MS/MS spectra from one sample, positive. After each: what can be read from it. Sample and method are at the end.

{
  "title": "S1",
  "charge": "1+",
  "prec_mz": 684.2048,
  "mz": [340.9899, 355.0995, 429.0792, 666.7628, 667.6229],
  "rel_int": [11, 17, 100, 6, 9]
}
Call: Likely siloxane background ion. A better scan would help confirm this. Elutes at 5061 s.

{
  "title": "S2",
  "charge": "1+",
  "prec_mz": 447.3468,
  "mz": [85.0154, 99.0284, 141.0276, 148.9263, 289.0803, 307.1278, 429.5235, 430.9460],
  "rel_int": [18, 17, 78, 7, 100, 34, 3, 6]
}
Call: Ion formula probably C28H47O4+. A better scan would help confirm this. Some main peaks are unassigned, so the spectrum may be mixed. Elutes at 5066 s.

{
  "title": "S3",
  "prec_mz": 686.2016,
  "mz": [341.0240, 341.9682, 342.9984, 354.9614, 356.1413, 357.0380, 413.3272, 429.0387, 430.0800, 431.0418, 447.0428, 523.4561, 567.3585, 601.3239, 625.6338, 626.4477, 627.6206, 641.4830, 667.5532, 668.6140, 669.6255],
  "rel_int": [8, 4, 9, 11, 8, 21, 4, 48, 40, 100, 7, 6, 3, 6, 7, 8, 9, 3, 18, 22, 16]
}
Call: Likely siloxane background ion. A better scan would help confirm this. Elutes at 5046 s.

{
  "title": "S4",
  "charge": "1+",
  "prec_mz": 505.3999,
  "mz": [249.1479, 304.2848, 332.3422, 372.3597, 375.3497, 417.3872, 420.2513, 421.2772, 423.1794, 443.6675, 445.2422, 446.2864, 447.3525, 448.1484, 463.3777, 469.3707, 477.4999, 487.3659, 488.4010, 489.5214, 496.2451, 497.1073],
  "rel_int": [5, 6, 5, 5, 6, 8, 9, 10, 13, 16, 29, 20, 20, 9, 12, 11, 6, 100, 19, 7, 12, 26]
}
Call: The ion is C30H53N2O4+. A better scan would help confirm this. Elutes at 5013 s.

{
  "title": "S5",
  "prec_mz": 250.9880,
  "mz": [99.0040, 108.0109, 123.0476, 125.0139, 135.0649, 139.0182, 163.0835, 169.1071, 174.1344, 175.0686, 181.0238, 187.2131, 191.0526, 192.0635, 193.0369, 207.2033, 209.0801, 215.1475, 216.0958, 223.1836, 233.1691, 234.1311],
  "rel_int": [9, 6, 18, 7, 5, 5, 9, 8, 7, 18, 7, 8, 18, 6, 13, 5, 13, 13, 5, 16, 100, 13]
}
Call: Likely inorganic or metal-containing ion. A better scan would help confirm this. Elutes at 5000 s.

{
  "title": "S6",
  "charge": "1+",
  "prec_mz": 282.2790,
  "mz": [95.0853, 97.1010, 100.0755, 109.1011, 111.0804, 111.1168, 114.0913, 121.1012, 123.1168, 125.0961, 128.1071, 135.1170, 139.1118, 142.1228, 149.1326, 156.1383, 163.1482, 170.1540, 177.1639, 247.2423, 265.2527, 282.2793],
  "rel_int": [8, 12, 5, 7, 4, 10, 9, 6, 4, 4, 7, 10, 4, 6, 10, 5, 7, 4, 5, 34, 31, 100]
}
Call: Tentatively the lipid FA 18:1 amide (C18H35NO, [M+H]+). Elutes at 5020 s.
Fragment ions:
95.0853 C7H11+
97.1010 C7H13+
100.0755 C5H10NO+
109.1011 C8H13+
111.0804 C7H11O+
111.1168 C8H15+
114.0913 C6H12NO+
121.1012 C9H13+
123.1168 C9H15+
125.0961 C8H13O+
128.1071 C7H14NO+
135.1170 C10H15+
139.1118 C9H15O+
142.1228 C8H16NO+
149.1326 C11H17+
156.1383 C9H18NO+
170.1540 C10H20NO+
247.2423 C18H31+
265.2527 C18H33O+
282.2793 precursor

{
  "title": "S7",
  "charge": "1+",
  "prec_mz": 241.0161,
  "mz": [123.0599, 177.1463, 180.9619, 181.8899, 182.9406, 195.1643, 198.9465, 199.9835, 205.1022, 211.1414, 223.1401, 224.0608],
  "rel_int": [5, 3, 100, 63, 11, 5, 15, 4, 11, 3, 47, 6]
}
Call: Likely inorganic or metal-containing ion. A better scan would help confirm this. Elutes at 5002 s.

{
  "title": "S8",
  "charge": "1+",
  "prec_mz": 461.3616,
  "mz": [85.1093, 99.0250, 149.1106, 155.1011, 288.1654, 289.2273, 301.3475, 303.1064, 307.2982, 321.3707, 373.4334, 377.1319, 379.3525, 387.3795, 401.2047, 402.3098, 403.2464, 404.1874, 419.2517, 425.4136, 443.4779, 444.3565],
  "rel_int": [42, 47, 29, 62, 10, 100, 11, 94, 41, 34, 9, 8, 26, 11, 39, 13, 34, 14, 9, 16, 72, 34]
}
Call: Ion formula probably C29H49O4+. A better scan would help confirm this. Some main peaks are unassigned, so the spectrum may be mixed. Elutes at 5017 s.

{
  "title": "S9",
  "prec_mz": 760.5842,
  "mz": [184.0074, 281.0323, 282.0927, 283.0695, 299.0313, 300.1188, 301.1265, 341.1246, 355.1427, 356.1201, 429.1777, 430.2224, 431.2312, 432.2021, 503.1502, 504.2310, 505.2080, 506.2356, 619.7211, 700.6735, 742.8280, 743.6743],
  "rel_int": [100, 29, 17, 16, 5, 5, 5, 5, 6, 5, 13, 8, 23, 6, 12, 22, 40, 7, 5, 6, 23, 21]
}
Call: Ion formula probably C42H83NO8P+. Elutes at 5008 s.

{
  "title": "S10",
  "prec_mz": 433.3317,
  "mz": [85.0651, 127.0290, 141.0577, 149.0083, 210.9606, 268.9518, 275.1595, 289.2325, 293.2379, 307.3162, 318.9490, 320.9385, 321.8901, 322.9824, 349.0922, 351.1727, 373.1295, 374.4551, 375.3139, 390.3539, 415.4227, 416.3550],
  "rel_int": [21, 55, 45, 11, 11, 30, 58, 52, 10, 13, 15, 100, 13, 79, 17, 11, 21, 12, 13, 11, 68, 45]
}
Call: Ion formula probably C27H45O4+. A better scan would help confirm this. Some main peaks are unassigned, so the spectrum may be mixed. Elutes at 5018 s.

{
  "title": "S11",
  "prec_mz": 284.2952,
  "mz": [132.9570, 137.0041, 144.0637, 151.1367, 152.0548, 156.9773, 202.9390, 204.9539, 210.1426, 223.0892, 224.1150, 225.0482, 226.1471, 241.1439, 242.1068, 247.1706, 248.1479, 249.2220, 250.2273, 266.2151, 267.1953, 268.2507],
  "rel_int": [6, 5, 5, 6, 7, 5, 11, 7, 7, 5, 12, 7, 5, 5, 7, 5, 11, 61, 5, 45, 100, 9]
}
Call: Ion formula probably C18H38NO+. A better scan would help confirm this. Elutes at 5019 s.

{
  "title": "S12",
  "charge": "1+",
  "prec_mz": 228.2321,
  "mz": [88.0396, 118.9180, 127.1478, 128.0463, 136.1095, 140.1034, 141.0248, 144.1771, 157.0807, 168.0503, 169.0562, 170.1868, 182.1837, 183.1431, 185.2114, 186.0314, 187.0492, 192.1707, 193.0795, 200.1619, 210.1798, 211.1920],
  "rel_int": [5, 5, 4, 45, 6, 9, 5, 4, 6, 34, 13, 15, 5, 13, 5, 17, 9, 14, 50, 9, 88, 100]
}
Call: Ion formula probably C14H30NO+. Elutes at 5014 s.

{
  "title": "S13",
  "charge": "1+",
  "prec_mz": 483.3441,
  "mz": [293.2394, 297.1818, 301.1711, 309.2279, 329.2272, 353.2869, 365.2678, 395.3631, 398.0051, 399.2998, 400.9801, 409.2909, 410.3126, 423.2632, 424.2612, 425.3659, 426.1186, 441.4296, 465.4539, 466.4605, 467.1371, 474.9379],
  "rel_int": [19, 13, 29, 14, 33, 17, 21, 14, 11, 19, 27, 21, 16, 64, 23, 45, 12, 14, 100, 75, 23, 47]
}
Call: Ion formula probably C29H48NaO4+. This ion alone may not settle the call. Elutes at 5060 s.

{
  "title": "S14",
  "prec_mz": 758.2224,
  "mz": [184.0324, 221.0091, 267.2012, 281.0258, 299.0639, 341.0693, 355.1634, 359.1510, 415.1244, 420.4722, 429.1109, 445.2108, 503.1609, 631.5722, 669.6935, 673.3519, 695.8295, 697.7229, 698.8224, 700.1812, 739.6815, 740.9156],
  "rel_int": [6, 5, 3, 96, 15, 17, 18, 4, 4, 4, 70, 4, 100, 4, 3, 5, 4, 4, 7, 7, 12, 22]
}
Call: Likely siloxane background ion. A better scan would help confirm this. Elutes at 5015 s.

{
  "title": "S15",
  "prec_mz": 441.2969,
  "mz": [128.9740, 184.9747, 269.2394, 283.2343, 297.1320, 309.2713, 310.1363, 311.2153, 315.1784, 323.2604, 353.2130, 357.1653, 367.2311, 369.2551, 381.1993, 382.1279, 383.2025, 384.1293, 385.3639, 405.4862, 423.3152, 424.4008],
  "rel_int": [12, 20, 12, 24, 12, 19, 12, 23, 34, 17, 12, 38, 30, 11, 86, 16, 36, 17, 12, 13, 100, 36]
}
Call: Ion formula probably C26H42NaO4+. This ion alone may not settle the call. Elutes at 5028 s.

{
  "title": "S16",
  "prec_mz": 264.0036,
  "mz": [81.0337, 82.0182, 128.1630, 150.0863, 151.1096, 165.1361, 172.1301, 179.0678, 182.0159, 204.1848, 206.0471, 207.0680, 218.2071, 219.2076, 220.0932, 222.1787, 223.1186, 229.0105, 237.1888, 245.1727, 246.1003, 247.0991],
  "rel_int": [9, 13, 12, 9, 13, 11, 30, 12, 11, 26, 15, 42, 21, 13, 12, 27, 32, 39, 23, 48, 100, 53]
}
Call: Ion formula probably C4H12NO8P2+. Some main peaks are unassigned, so the spectrum may be mixed. Elutes at 5037 s.

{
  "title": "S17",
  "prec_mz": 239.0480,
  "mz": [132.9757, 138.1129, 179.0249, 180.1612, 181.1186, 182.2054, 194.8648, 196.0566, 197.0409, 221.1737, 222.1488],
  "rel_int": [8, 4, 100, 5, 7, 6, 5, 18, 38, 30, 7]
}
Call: Likely inorganic or metal-containing ion. A better scan would help confirm this. Elutes at 5042 s.

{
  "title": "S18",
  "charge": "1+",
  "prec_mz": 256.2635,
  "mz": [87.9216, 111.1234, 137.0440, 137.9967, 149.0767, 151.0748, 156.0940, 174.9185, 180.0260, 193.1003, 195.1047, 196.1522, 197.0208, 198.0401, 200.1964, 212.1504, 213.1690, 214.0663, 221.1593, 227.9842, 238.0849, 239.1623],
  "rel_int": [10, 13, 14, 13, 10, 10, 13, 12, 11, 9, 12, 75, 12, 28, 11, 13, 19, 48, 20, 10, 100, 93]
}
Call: Ion formula probably C16H34NO+. A better scan would help confirm this. Elutes at 5051 s.

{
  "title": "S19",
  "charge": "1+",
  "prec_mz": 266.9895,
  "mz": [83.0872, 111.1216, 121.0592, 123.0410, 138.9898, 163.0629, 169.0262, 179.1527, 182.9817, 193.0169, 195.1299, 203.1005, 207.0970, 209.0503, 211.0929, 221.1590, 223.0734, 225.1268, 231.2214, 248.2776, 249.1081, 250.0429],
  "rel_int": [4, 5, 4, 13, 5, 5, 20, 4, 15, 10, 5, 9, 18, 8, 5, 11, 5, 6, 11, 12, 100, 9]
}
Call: Likely inorganic or metal-containing ion. A better scan would help confirm this. Elutes at 4996 s.

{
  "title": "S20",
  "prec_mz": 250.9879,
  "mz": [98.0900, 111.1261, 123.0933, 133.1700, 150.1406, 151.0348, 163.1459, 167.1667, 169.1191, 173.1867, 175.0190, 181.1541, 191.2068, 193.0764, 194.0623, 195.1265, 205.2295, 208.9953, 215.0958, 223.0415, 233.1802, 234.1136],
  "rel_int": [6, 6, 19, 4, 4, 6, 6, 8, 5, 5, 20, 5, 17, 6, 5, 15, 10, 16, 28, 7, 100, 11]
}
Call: Likely inorganic or metal-containing ion. A better scan would help confirm this. Elutes at 5063 s.

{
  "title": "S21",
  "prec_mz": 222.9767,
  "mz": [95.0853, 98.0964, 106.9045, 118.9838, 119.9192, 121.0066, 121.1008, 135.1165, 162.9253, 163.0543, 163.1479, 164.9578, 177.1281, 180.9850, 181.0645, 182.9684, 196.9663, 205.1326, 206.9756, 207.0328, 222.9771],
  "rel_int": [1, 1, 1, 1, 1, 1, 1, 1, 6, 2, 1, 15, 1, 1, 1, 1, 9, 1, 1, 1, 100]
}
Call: Likely inorganic or metal-containing ion. Elutes at 5044 s.

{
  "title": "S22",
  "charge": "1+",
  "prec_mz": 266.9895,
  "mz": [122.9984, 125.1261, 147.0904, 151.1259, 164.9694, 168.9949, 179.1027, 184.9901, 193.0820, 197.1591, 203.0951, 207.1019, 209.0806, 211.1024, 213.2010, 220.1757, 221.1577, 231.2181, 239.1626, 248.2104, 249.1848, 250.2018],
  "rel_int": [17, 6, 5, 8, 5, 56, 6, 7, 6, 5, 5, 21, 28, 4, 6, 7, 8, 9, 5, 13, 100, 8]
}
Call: Likely inorganic or metal-containing ion. A better scan would help confirm this. Elutes at 5057 s.

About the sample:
Organism or sample type: Homo sapiens
Mass spectrometer: LTQ Orbitrap Velos
Preparation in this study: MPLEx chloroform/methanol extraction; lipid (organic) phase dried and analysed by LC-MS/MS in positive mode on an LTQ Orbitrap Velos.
Sample metadata: treatment: icMERS-CoV infection; material: Calu-3 2B4 cells; method: lipidomics, positive mode; time: 12 hours
Dataset: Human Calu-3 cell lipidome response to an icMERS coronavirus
